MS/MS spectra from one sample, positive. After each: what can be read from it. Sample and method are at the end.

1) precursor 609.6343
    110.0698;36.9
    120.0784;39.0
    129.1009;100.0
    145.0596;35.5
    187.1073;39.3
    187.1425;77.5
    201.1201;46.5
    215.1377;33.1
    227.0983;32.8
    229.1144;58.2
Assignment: No formula scored well. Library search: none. Elutes at 4.6 min.

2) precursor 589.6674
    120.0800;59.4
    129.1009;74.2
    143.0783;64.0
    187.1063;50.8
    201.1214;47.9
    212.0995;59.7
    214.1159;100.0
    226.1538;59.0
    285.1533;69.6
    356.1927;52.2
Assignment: No formula scored well. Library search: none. Elutes at 4.2 min.

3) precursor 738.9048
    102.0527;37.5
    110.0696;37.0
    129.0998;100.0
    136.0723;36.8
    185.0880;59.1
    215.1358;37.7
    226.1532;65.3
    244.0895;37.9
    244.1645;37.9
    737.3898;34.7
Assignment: No formula scored well. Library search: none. Elutes at 4.6 min.

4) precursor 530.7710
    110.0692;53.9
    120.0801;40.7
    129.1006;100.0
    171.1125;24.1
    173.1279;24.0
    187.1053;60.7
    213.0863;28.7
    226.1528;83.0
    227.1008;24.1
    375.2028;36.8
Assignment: No formula scored well. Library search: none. Elutes at 4.2 min.

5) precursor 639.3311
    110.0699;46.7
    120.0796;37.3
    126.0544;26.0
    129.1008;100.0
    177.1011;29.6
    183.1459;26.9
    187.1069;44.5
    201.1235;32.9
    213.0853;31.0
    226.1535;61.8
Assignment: No formula scored well. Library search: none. Elutes at 4.4 min.

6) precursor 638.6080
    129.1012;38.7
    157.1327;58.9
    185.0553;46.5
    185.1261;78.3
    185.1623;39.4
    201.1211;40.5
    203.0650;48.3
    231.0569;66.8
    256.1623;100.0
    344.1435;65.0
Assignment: No formula scored well. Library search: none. Elutes at 4.3 min.

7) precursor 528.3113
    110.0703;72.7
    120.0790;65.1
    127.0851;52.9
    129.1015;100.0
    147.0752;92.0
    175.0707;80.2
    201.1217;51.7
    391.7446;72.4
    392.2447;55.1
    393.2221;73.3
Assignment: Low-mass fragments fit 147.0752 C5H11N2O3+. No formula scored well. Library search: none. Elutes at 4.1 min.

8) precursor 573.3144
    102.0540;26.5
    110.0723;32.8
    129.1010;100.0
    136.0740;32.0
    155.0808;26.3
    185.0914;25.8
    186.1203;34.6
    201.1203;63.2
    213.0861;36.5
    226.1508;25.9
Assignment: Low-mass fragments fit 102.0540 C4H8NO2+. No formula scored well. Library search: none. Elutes at 4.4 min.

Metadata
Organism: Homo sapiens
Mass spectrometer: maXis
Run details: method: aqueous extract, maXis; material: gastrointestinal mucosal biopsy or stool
Data set: Human dataset
Keywords: Human, Gastrointestinal tract
